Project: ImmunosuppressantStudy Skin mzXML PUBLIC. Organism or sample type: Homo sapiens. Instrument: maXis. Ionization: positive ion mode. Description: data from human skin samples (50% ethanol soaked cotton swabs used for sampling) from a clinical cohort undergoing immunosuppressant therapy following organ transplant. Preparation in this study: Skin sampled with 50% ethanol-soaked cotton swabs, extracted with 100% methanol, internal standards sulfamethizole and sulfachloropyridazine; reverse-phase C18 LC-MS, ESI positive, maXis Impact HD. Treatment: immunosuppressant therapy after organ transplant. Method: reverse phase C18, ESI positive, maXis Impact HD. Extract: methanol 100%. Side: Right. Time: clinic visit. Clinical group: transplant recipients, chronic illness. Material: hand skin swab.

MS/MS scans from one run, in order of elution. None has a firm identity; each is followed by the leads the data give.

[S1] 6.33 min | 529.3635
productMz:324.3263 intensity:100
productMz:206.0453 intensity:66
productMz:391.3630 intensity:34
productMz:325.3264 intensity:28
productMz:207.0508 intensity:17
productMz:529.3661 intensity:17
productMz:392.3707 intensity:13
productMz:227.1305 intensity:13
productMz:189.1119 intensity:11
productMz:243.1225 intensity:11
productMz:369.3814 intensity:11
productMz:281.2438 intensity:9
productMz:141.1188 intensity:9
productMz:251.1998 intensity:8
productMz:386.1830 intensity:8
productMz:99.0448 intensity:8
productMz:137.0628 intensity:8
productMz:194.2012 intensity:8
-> Ion formula probably C26H54N2NaO5S+. Another ion of the same compound would help confirm this.

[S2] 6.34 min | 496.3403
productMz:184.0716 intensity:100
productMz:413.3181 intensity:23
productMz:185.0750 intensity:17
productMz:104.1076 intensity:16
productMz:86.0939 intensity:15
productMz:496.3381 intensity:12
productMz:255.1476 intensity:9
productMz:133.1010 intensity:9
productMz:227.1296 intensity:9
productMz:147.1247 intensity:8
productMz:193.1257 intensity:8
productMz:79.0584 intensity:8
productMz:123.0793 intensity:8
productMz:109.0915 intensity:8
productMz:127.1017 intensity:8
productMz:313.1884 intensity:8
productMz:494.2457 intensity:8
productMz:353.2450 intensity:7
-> Peaks explained: 353.2450 C17H38O5P+, 133.1010 C10H13+, 104.1076 C5H14NO+. Composition C24H51NO7P+; not identified further.

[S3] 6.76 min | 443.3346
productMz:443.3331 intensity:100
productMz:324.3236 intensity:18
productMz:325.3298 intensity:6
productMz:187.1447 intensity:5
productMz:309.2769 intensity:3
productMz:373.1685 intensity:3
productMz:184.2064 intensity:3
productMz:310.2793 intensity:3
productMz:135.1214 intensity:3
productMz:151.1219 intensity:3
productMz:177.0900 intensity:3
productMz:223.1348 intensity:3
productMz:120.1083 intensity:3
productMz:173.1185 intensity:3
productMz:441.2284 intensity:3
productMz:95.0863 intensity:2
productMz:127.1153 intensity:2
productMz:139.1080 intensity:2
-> Ion formula probably C23H48NaO6+. Another ion of the same compound would help confirm this.

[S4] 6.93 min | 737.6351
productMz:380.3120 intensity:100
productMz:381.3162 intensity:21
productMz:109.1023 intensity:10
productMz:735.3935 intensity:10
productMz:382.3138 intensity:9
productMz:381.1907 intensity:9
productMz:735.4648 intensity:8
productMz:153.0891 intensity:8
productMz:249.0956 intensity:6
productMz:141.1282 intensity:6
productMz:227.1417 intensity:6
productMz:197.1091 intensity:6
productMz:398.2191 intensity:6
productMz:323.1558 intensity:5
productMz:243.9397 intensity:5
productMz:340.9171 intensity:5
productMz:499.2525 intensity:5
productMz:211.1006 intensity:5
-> Fragments with one fitting formula: 141.1282 C9H17O+, 109.1023 C8H13+. Formula: undetermined. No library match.

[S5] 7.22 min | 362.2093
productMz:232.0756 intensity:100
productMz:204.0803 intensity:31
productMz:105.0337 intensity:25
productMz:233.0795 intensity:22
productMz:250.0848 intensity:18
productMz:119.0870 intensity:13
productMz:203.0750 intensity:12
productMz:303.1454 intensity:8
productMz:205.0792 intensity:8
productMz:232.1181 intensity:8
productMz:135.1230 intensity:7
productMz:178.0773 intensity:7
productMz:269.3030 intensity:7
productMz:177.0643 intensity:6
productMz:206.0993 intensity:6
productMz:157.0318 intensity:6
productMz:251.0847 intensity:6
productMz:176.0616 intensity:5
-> Ion formula probably C24H28NO2+. Another ion of the same compound would help confirm this. Confidence 0.78.

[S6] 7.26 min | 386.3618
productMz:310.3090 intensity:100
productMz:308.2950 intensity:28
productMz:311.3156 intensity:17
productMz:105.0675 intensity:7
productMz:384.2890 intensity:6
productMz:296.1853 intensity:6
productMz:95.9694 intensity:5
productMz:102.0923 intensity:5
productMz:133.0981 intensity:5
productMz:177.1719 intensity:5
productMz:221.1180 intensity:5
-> Main product ions: 310.3090 C20H40NO+, 308.2950 C20H38NO+, 102.0923 C5H12NO+. Ion formula probably C23H48NO3+. Confidence 0.78.

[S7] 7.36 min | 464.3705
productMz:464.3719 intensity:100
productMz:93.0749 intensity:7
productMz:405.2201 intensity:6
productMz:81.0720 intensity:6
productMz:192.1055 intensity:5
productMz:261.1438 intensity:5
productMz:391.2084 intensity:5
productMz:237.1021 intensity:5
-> Ion formula probably C26H51NNaO4+. Another ion of the same compound would help confirm this.

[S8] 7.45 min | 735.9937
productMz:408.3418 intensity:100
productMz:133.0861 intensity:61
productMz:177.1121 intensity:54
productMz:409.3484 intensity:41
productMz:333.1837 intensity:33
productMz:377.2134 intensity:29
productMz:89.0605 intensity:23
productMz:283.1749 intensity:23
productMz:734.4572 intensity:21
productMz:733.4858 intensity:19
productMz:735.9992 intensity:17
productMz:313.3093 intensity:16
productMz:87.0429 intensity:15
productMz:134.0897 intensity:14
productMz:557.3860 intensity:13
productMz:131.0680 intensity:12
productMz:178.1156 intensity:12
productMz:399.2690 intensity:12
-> Fragments with one fitting formula: 89.0605 C4H9O2+. Commonly read as 89.0605 (polyethylene glycol unit), though other structures fit. Formula: undetermined. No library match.

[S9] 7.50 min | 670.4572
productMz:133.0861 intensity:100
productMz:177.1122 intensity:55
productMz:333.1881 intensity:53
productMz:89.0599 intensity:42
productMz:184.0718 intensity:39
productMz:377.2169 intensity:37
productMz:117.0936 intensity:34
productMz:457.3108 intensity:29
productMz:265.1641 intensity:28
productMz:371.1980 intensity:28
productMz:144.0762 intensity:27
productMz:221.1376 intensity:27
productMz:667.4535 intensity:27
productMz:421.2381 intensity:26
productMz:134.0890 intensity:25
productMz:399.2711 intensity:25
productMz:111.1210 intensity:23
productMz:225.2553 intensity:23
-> Fragments with one fitting formula: 144.0762 C5H10N3O2+, 89.0599 C4H9O2+. Commonly read as 89.0599 (polyethylene glycol unit), though other structures fit. Formula: undetermined. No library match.

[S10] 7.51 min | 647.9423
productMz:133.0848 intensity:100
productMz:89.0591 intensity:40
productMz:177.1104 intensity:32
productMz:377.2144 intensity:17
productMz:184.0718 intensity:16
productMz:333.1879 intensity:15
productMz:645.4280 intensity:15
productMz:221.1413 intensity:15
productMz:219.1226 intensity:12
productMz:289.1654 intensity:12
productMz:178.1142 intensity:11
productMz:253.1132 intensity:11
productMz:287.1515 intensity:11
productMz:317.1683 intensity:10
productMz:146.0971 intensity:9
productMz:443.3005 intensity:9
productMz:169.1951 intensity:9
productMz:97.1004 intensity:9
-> Fragments with one fitting formula: 169.1951 C12H25+, 146.0971 C10H12N+, 97.1004 C7H13+, 89.0591 C4H9O2+. Commonly read as 89.0591 (polyethylene glycol unit), though other structures fit. Formula: undetermined. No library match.

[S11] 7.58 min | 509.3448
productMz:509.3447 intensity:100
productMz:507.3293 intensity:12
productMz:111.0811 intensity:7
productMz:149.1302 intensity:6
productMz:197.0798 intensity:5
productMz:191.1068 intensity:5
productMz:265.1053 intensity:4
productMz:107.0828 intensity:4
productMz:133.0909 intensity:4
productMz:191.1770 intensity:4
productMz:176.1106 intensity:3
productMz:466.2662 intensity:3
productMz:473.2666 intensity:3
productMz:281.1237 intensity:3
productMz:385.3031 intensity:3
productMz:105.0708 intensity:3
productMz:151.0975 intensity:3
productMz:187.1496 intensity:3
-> Ion formula probably C29H49O7+. This scan alone may not settle the call.

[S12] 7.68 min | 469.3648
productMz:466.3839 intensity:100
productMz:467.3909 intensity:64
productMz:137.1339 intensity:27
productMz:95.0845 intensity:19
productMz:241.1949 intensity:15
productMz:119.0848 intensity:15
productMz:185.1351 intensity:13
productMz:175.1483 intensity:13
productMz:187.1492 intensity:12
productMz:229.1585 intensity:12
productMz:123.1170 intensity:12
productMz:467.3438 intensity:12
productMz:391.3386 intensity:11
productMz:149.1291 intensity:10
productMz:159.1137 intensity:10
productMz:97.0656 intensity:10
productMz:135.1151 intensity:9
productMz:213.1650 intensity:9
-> Fragments with one fitting formula: 123.1170 C9H15+, 119.0848 C9H11+, 97.0656 C6H9O+. Formula: undetermined. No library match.

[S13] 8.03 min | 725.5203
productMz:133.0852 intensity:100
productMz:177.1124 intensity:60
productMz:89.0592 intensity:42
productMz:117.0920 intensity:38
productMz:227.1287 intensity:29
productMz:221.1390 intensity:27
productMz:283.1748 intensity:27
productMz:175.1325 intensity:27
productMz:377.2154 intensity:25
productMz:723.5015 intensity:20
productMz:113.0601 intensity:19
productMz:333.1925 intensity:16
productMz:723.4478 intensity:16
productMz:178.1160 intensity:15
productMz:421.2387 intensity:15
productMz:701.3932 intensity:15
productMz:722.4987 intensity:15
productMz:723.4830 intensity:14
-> Fragments with one fitting formula: 117.0920 C6H13O2+, 113.0601 C6H9O2+, 89.0592 C4H9O2+. Commonly read as 89.0592 (polyethylene glycol unit), though other structures fit. Formula: undetermined. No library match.

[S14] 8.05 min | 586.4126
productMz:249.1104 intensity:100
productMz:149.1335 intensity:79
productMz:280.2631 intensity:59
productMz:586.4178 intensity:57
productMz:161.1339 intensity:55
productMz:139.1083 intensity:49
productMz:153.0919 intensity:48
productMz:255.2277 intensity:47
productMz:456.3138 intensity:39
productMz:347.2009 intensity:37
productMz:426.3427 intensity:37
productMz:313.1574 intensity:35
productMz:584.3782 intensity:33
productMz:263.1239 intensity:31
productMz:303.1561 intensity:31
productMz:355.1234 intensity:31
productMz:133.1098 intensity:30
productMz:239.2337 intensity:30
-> Fragments with one fitting formula: 153.0919 C9H13O2+, 149.1335 C11H17+. Formula: undetermined. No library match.

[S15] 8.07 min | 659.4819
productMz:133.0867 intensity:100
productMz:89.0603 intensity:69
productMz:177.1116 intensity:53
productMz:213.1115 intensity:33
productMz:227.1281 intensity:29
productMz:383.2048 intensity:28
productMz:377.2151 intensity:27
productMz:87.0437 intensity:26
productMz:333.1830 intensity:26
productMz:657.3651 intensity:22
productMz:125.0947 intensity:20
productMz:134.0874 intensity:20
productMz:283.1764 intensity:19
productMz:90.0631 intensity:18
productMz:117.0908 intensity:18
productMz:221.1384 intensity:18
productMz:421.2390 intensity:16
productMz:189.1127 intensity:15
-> Fragments with one fitting formula: 133.0867 C6H13O3+, 89.0603 C4H9O2+, 87.0437 C4H7O2+. Commonly read as 133.0867 (polyethylene glycol unit), 89.0603 (polyethylene glycol unit), though other structures fit. Formula: undetermined. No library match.

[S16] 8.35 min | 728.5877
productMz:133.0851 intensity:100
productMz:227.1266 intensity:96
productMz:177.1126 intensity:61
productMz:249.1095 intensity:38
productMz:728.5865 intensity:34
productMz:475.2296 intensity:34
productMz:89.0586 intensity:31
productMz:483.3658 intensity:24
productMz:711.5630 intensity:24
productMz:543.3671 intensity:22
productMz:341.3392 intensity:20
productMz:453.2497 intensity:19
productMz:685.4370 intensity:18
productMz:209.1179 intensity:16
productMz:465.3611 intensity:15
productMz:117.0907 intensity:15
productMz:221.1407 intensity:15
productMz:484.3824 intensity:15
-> Losses from the precursor: NH3 to 711.5630. [M+NH4]+ of C38H78O11; a weak lead is CCCCCCCCCCCCCCCCCCOCCOCCOCCOCCOCCOCCOCCOCCOCCOCCO or something close to it. Likely class: Organooxygen compounds. Confidence 0.51.
Candidates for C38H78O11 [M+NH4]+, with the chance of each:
- CCCCCCCCCCCCCCCCCCOCCOCCOCCOCCOCCOCCOCCOCCOCCOCCO, p=0.26
- none of these, p=0.74

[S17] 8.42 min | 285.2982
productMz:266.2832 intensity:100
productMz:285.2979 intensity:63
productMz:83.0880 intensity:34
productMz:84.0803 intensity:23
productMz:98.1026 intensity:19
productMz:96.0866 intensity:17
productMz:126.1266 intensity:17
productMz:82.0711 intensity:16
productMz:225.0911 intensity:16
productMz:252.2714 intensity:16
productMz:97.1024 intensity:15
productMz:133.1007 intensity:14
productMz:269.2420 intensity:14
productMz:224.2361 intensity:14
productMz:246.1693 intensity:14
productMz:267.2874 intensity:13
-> Fragments with one fitting formula: 84.0803 C5H10N+. Commonly read as 84.0803 (lysine or pipecolate immonium), though other structures fit. Formula: undetermined. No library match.

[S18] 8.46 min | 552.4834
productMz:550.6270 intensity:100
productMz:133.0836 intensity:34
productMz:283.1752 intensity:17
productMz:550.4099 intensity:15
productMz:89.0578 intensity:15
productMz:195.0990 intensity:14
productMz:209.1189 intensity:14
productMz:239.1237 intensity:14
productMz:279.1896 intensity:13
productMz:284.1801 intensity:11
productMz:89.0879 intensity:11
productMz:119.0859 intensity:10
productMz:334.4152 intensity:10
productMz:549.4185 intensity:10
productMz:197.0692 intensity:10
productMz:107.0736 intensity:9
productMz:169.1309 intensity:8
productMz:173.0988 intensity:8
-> Composition C30H66NO7+; not identified further. This scan alone may not settle the call. Some main peaks are unassigned, so the spectrum may be mixed.

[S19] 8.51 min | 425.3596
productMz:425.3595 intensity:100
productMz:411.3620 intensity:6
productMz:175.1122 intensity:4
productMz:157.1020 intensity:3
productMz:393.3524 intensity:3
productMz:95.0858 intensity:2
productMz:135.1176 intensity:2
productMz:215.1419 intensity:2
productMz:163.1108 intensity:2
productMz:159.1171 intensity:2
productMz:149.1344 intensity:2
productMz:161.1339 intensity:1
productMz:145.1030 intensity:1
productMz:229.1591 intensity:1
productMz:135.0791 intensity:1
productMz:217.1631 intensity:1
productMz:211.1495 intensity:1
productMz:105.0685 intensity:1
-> Ion formula probably C24H50NaO4+. Another ion of the same compound would help confirm this.

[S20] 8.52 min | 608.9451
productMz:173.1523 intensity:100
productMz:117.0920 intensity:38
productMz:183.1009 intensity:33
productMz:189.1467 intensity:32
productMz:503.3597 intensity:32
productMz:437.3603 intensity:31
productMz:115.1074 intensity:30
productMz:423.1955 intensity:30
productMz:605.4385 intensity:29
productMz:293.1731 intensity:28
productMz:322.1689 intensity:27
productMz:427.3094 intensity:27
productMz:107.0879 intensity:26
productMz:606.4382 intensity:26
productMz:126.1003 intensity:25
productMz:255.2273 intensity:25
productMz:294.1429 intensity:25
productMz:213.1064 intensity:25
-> Fragments with one fitting formula: 117.0920 C6H13O2+. Formula: undetermined. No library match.

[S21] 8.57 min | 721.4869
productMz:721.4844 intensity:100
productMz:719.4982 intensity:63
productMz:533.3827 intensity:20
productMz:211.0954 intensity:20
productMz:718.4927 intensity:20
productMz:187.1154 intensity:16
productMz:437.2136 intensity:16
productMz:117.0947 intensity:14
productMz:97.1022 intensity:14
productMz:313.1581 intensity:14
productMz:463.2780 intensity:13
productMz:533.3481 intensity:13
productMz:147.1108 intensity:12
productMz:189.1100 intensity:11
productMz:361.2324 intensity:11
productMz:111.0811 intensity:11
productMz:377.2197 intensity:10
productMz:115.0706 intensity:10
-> Fragments with one fitting formula: 111.0811 C7H11O+, 97.1022 C7H13+. Formula: undetermined. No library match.

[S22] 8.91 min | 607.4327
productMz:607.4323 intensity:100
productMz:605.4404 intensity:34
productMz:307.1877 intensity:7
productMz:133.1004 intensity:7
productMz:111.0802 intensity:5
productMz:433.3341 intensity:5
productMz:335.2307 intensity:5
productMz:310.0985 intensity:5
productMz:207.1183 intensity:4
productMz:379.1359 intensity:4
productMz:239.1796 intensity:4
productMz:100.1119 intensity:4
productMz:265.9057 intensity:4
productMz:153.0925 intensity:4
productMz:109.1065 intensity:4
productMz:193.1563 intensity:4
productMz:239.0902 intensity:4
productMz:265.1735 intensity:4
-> Ion formula probably C37H60NaO5+. Another ion of the same compound would help confirm this.

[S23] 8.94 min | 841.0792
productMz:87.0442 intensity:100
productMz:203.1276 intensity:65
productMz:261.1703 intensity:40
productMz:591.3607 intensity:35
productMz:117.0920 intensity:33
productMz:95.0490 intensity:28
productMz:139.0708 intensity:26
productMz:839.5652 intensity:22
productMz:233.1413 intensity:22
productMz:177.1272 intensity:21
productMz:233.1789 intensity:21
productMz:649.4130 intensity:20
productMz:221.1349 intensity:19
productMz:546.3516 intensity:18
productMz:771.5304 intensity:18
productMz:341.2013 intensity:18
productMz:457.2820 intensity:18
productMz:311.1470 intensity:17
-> Fragments with one fitting formula: 117.0920 C6H13O2+, 87.0442 C4H7O2+. Formula: undetermined. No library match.

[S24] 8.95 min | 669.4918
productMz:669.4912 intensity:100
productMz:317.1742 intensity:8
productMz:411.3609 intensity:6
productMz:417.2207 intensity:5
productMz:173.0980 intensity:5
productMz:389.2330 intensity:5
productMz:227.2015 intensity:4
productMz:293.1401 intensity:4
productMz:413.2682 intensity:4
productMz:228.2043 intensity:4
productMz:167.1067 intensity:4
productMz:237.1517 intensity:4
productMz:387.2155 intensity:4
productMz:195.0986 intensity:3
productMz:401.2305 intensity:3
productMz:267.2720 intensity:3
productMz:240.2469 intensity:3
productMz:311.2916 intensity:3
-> Ion formula probably C36H70NaO9+. Another ion of the same compound would help confirm this.

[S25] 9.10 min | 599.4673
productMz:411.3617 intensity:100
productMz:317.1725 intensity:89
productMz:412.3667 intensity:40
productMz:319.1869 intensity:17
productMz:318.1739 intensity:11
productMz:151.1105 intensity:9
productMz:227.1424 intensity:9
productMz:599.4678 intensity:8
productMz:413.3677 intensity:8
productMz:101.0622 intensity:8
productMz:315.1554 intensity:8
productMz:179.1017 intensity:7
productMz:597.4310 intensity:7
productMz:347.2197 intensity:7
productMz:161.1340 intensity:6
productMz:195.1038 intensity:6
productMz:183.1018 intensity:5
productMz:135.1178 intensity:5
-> Ion formula probably C38H63O5+. This scan alone may not settle the call.

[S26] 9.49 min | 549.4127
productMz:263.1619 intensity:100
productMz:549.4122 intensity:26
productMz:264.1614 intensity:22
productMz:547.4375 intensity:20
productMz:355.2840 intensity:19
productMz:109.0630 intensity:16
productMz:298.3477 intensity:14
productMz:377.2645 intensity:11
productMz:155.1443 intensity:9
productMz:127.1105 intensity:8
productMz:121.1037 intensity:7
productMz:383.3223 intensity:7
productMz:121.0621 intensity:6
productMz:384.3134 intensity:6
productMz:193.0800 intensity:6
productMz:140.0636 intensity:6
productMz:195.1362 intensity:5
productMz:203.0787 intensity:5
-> Ion formula probably C31H58NaO6+.

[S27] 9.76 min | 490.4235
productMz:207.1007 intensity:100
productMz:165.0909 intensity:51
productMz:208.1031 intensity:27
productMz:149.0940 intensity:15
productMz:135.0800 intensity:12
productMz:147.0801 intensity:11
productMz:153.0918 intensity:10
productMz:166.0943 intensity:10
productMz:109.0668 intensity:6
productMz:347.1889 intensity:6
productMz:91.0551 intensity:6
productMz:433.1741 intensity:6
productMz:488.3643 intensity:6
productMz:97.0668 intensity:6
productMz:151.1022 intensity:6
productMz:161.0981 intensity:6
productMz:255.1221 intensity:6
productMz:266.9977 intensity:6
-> Ion formula probably C31H56NO3+. This scan alone may not settle the call. Confidence 0.89.
Candidates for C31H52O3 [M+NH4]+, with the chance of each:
- alpha-TOCHOPHERYL ACETATE, CC(=O)Oc1c(C)c(C)c2c(c1C)CCC(C)(CCCC(C)CCCC(C)CCCC(C)C)O2, p=0.27
- none of these, p=0.73
